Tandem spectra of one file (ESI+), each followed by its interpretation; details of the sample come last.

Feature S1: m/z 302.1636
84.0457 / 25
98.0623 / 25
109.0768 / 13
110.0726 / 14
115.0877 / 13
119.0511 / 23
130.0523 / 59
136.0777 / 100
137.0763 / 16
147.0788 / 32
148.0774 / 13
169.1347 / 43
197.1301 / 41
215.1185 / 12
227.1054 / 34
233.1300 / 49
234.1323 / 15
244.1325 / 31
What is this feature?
Small ions: 115.0877 C5H11N2O+, 109.0768 C6H9N2+, 84.0457 C4H6NO+. Often a marker: 84.0457 (glutamate or glutamine fragment); isomers are possible. Formula: undetermined. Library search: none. Eluted at 2.9 min.

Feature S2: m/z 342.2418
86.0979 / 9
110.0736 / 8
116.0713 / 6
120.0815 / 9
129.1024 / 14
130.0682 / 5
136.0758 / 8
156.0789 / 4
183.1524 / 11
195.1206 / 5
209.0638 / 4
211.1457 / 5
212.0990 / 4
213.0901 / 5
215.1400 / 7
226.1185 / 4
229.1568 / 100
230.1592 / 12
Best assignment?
[M+H]+ of C17H31N3O4; a weak lead is diprotin A, CCC(C)C(N)C(=O)N1CCCC1C(=O)NC(C(=O)O)C(C)CC or something close to it. This scan alone may not settle the call. Confidence 0.54. Eluted at 3.2 min.
Candidates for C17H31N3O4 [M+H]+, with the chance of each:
  26% diprotin A, CCC(C)C(N)C(=O)N1CCCC1C(=O)NC(C(=O)O)C(C)CC
  5% CCC(C)C(N)C(=O)N1CCC(C(=O)NC(C(=O)O)C(C)C)CC1
  3% Ile-Pro-Leu, CCC(C)C(N)C(=O)N1CCCC1C(=O)NC(CC(C)C)C(=O)O
  3% CC(C)CC(N)C(=O)N1CCC(C(=O)NC(C(=O)O)C(C)C)CC1
  3% CCC(C)C(N)C(=O)N1CCCC1C(=O)NC(C(=O)OC)C(C)C (in silico)
  60% none of these
Fragment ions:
  86.0979 C5H12N+
  116.0713 C5H10NO2+
  120.0815 C8H10N+
  129.1024 C6H13N2O+
  136.0758 C8H10NO+
  211.1457 C11H19N2O2+
  215.1400 C10H19N2O3+
  226.1185 C10H16N3O3+

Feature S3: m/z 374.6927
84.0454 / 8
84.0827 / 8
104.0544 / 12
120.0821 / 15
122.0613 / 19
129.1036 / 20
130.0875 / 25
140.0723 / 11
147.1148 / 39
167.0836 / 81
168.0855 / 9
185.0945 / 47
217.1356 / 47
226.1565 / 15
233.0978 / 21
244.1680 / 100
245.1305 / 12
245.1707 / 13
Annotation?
Small ions: 140.0723 C7H10NO2+, 84.0827 C5H10N+, 84.0454 C4H6NO+. Formula: undetermined. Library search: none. Eluted at 3.2 min.

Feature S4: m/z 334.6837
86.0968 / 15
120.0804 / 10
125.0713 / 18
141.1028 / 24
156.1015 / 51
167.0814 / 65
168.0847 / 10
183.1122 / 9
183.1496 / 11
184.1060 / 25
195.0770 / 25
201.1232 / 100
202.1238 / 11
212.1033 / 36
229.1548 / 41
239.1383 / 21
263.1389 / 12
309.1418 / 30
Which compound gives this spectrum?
Small ions: 86.0968 C5H12N+. Formula: undetermined. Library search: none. Eluted at 3.5 min.

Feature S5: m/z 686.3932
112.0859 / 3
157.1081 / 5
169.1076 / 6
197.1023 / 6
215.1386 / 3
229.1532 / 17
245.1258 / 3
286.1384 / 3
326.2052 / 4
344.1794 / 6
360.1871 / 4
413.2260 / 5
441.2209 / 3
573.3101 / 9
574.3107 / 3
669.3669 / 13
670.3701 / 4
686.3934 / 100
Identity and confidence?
[M+H]+ of C33H51N9O7; a weak lead is CCC(C)C(NC(=O)C1CCCN1C(=O)C(Cc1ccccc1)NC(=O)C1CCCN1C(=O)CNC(=O)C(N)CCCNC(=N)N)C(=O)O or something close to it. Confidence 0.60. Eluted at 3.6 min.
Candidates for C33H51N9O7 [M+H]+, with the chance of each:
  60% CCC(C)C(NC(=O)C1CCCN1C(=O)C(Cc1ccccc1)NC(=O)C1CCCN1C(=O)CNC(=O)C(N)CCCNC(=N)N)C(=O)O
  3% CC(C)CC(NC(=O)C1CCCN1C(=O)C(Cc1ccccc1)NC(=O)C1CCCN1C(=O)CNC(=O)C(N)CCCNC(=N)N)C(=O)O (in silico)
  37% none of these
Fragment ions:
  112.0859 C5H10N3+
  157.1081 C6H13N4O+
  169.1076 C7H13N4O+
  669.3669 C33H49N8O7+
  686.3934 C33H52N9O7+ precursor

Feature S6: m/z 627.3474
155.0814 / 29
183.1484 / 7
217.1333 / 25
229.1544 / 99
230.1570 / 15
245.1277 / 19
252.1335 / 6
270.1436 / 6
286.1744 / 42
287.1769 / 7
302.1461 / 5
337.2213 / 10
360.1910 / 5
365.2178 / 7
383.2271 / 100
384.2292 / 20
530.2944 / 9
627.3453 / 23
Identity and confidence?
[M+H]+ of C32H46N6O7; probably Isoleucine, L-prolyl-phenylalanyl-prolylglycyl-prolyl-, CCC(C)C(NC(=O)C1CCCN1C(=O)CNC(=O)C1CCCN1C(=O)C(Cc1ccccc1)NC(=O)C1CCCN1)C(=O)O or a near isomer. Confidence 0.70. Eluted at 3.7 min.
Candidates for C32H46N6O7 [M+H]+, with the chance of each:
  70% Isoleucine, L-prolyl-phenylalanyl-prolylglycyl-prolyl-, CCC(C)C(NC(=O)C1CCCN1C(=O)CNC(=O)C1CCCN1C(=O)C(Cc1ccccc1)NC(=O)C1CCCN1)C(=O)O
  3% CC(C)CC(NC(=O)C1CCCN1C(=O)CNC(=O)C1CCCN1C(=O)C(Cc1ccccc1)NC(=O)C1CCCN1)C(=O)O (in silico)
  27% none of these
Fragment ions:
  155.0814 C7H11N2O2+
  183.1484 C10H19N2O+
  217.1333 C13H17N2O+
  229.1544 C11H21N2O3+
  245.1277 C14H17N2O2+
  252.1335 C12H18N3O3+
  302.1461 C11H20N5O5+
  530.2944 C27H40N5O6+
  627.3453 C32H47N6O7+ precursor

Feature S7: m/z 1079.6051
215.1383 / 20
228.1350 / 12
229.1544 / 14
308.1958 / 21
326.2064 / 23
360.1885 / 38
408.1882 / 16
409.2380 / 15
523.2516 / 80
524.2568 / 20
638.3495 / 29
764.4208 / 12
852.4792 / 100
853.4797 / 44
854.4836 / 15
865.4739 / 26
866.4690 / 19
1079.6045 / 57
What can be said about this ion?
Best ion formula, uncertain: C49H83N12O15+. Confidence 0.60. Eluted at 3.7 min.
Fragment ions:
  228.1350 C10H18N3O3+
  1079.6045 C49H83N12O15+ precursor

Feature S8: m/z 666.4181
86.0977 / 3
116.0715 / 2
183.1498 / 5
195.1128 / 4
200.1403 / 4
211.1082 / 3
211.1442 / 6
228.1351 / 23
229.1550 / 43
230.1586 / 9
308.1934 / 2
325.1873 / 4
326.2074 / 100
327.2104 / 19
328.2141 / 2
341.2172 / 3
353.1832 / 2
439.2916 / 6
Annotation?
Ion C32H56N7O8+, likely [M+H]+ of C32H55N7O8; structure open. Class: Polypeptides. Confidence 0.71. Eluted at 3.9 min.
Fragment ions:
  183.1498 C10H19N2O+
  211.1442 C11H19N2O2+
  228.1351 C10H18N3O3+
  229.1550 C11H21N2O3+

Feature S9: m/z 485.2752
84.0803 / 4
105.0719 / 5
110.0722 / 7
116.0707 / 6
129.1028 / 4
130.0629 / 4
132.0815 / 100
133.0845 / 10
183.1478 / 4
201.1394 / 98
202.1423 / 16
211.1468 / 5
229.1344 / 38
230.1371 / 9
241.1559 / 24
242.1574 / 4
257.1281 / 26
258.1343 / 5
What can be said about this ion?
Ion C26H37N4O5+, likely [M+H]+ of C26H36N4O5; structure open. Class: Carboxylic acids and derivatives. Confidence 0.82. Eluted at 4.0 min.
Fragment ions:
  110.0722 C5H8N3+
  116.0707 C5H10NO2+
  129.1028 C6H13N2O+
  132.0815 C9H10N+
  201.1394 C13H17N2+
  211.1468 C16H19+
  229.1344 C14H17N2O+
  241.1559 C12H21N2O3+
  257.1281 C15H17N2O2+

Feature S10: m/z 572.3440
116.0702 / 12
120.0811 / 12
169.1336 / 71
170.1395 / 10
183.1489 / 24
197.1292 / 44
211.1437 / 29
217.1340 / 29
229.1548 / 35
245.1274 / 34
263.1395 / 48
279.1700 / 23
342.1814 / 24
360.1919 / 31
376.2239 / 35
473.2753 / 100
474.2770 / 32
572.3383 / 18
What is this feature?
[M+H]+ of C30H45N5O6; a weak lead is CC(C)CC(NC(=O)C(Cc1ccccc1)NC(=O)C1CCCN1C(=O)C1CCCN1C(=O)C(N)C(C)C)C(=O)O or something close to it. This scan alone may not settle the call. Confidence 0.51. Eluted at 4.0 min.
Fragment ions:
  116.0702 C5H10NO2+
  120.0811 C8H10N+
  169.1336 C9H17N2O+
  183.1489 C10H19N2O+
  197.1292 C10H17N2O2+
  211.1437 C11H19N2O2+
  217.1340 C13H17N2O+
  229.1548 C11H21N2O3+
  263.1395 C14H19N2O3+
  279.1700 C15H23N2O3+
  473.2753 C25H37N4O5+
  572.3383 C30H46N5O6+ precursor

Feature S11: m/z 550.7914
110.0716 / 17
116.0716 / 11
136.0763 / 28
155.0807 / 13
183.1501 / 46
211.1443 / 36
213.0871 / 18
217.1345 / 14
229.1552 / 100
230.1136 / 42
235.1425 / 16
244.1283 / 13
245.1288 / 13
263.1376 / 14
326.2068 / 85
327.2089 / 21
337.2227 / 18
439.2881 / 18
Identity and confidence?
Small ions: 116.0716 C5H10NO2+. Formula: undetermined. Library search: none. Eluted at 4.0 min.

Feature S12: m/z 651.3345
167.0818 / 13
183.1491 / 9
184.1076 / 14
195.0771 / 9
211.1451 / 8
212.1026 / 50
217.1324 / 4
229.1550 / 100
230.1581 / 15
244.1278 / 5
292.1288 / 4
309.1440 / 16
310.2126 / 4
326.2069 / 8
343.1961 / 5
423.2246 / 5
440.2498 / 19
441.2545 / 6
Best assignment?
Ion C30H47N6O10+, likely [M+H]+ of C30H46N6O10; structure open. This scan alone may not settle the call. Confidence 0.81. Eluted at 4.1 min.
Fragment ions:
  167.0818 C8H11N2O2+
  183.1491 C10H19N2O+
  184.1076 C8H14N3O2+
  195.0771 C9H11N2O3+
  211.1451 C11H19N2O2+
  212.1026 C9H14N3O3+
  229.1550 C11H21N2O3+
  310.2126 C16H28N3O3+

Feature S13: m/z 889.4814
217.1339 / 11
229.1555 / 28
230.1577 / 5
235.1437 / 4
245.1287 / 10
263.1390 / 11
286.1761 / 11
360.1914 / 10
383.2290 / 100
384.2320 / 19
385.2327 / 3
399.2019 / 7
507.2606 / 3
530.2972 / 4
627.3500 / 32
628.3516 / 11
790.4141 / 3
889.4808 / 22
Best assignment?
[M+H]+ of C46H64N8O10; a weak lead is CCC(C)C(NC(=O)C1CCCN1C(=O)CNC(=O)C1CCCN1C(=O)C(Cc1ccccc1)NC(=O)C1CCCN1C(=O)C(Cc1ccc(O)cc1)NC(=O)C(N)C(C)C)C(=O)O or something close to it. Confidence 0.51. Eluted at 4.1 min.
Candidates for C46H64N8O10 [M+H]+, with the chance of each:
  38% CCC(C)C(NC(=O)C1CCCN1C(=O)CNC(=O)C1CCCN1C(=O)C(Cc1ccccc1)NC(=O)C1CCCN1C(=O)C(Cc1ccc(O)cc1)NC(=O)C(N)C(C)C)C(=O)O
  62% none of these
Fragment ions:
  217.1339 C13H17N2O+
  229.1555 C11H21N2O3+
  889.4808 C46H65N8O10+ precursor

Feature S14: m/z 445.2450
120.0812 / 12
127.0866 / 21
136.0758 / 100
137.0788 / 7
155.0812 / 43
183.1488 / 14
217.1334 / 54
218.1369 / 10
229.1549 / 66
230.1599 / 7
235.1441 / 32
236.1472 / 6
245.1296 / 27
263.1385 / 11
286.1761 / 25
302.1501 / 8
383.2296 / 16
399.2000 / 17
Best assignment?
Mass differences fit C2H6O to 399.2000. Tentative formulas, best first: C23H33N4O5+ (score 0.08, explains 97%). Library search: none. Eluted at 4.1 min.

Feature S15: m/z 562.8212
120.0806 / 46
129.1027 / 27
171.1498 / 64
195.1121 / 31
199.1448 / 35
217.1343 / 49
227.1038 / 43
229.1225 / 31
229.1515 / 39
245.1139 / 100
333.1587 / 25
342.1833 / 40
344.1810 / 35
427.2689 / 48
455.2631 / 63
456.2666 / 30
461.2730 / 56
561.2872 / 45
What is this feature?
Formula: undetermined. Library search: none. Eluted at 4.1 min.

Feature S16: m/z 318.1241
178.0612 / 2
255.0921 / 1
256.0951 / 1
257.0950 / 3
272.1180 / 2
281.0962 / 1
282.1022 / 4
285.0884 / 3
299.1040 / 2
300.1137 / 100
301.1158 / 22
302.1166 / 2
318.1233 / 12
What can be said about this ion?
Best ion formula, uncertain: C19H16N3O2+. Confidence 0.50. Eluted at 4.2 min.
Fragment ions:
  300.1137 C19H14N3O+
  318.1233 C19H16N3O2+ precursor

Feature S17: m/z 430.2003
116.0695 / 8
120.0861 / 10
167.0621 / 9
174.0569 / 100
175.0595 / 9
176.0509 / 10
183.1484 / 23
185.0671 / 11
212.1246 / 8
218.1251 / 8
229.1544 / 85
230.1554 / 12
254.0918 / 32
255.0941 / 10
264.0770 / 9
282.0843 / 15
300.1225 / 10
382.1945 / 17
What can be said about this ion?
Best ion formula, uncertain: C19H32N3O6S+. This scan alone may not settle the call. Confidence 0.72. Eluted at 4.3 min.
Fragment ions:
  116.0695 C5H10NO2+
  120.0861 C5H14NS+
  183.1484 C10H19N2O+
  212.1246 C6H18N3O5+
  229.1544 C11H21N2O3+
  382.1945 C18H28N3O6+

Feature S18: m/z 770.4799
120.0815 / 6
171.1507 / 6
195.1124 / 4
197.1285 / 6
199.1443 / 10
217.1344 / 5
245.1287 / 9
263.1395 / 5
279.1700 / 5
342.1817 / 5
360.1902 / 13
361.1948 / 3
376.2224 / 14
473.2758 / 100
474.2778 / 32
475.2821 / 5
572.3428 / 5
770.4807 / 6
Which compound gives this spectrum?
Ion C40H64N7O8+, likely [M+H]+ of C40H63N7O8; structure open. This scan alone may not settle the call. Confidence 0.87. Eluted at 4.3 min.
Candidates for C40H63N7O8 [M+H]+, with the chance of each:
  13% CC(C)CC(NC(=O)C(Cc1ccccc1)NC(=O)C1CCCN1C(=O)C1CCCN1C(=O)C(NC(=O)C(NC(=O)C(N)C(C)C)C(C)C)C(C)C)C(=O)O (in silico)
  87% none of these
Fragment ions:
  120.0815 C8H10N+
  171.1507 C9H19N2O+
  197.1285 C10H17N2O2+
  199.1443 C10H19N2O2+
  217.1344 C13H17N2O+
  245.1287 C14H17N2O2+
  263.1395 C14H19N2O3+
  279.1700 C15H23N2O3+
  770.4807 C40H64N7O8+ precursor

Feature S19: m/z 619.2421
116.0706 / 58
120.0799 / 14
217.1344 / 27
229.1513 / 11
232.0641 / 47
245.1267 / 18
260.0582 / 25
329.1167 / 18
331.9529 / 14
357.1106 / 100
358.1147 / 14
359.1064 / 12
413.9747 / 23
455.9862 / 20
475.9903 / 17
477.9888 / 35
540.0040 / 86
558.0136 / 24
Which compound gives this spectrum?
Ion C29H39N4O9S+, likely [M+H]+ of C29H38N4O9S; structure open. Confidence 0.76. Eluted at 4.4 min.
Fragment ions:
  116.0706 C5H10NO2+
  120.0799 C8H10N+
  217.1344 C13H17N2O+

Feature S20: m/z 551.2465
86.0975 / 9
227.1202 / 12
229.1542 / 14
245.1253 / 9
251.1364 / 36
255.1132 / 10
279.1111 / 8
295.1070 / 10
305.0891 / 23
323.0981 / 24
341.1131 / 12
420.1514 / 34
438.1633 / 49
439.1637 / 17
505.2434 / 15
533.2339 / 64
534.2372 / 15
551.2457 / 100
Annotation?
Ion C27H36N4NaO7+, likely [M+Na]+ of C27H36N4O7; structure open. This scan alone may not settle the call. Confidence 0.78. Eluted at 4.5 min.
Fragment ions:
  86.0975 C5H12N+
  227.1202 C14H15N2O+
  420.1514 C21H23N3NaO5+
  505.2434 C26H34N4NaO5+
  533.2339 C27H34N4NaO6+
  551.2457 C27H36N4NaO7+ precursor

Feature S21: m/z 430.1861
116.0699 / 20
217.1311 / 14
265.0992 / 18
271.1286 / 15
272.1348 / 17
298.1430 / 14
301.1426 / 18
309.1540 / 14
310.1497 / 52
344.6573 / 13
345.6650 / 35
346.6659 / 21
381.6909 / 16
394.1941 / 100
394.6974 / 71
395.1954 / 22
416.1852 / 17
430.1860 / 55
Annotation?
Mass differences fit C5H7NO3 to 301.1426, C5H8O4 to 298.1430. Small ions: 116.0699 C5H10NO2+. Formula: undetermined. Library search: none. Eluted at 4.6 min.

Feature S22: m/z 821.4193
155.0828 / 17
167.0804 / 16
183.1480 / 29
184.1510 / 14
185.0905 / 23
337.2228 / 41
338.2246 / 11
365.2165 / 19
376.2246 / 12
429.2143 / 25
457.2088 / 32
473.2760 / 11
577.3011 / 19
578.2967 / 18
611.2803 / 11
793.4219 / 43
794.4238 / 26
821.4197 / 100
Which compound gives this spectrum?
Ion C41H57N8O10+, likely [M+H]+ of C41H56N8O10; structure open. Confidence 0.76. Eluted at 4.6 min.
Fragment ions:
  155.0828 C7H11N2O2+
  793.4219 C40H57N8O9+
  821.4197 C41H57N8O10+ precursor

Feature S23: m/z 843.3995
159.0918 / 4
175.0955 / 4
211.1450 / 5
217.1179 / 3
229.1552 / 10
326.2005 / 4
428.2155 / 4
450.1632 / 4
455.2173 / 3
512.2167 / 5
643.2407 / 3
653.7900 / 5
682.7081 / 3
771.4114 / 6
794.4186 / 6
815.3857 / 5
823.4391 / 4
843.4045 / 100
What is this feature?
Ion C41H56N8NaO10+, likely [M+Na]+ of C41H56N8O10; structure open. Another ion of the same compound would help confirm this. Confidence 0.74. Eluted at 4.6 min.
Fragment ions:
  159.0918 C10H11N2+
  843.4045 C41H56N8NaO10+ precursor

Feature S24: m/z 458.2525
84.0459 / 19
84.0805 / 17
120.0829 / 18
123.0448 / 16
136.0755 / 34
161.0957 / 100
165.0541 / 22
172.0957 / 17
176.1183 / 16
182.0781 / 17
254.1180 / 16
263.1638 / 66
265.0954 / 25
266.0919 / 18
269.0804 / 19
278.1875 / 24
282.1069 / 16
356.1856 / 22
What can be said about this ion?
Ion C26H36NO6+, likely [M+H]+ of C26H35NO6; structure open. This scan alone may not settle the call. Confidence 0.86. Eluted at 4.7 min.
Fragment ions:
  84.0459 C4H6NO+
  84.0805 C5H10N+
  123.0448 C7H7O2+
  136.0755 C8H10NO+
  161.0957 C11H13O+
  165.0541 C9H9O3+
  172.0957 C8H14NO3+
  254.1180 C16H16NO2+
  263.1638 C16H23O3+
  269.0804 C16H13O4+
  356.1856 C21H26NO4+

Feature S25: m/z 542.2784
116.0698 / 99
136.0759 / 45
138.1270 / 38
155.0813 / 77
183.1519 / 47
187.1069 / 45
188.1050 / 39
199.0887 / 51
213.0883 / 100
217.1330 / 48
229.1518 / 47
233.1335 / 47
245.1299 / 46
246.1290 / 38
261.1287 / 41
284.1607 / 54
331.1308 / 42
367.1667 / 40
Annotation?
Small ions: 116.0698 C5H10NO2+. Formula: undetermined. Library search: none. Eluted at 4.7 min.

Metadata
Source given for the study: environmental samples
Mass spectrometer: maXis
Preparation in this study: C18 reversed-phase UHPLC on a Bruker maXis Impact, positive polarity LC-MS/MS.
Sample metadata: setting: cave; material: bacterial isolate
Dataset: Cave Bacteria Metabolic Profiling
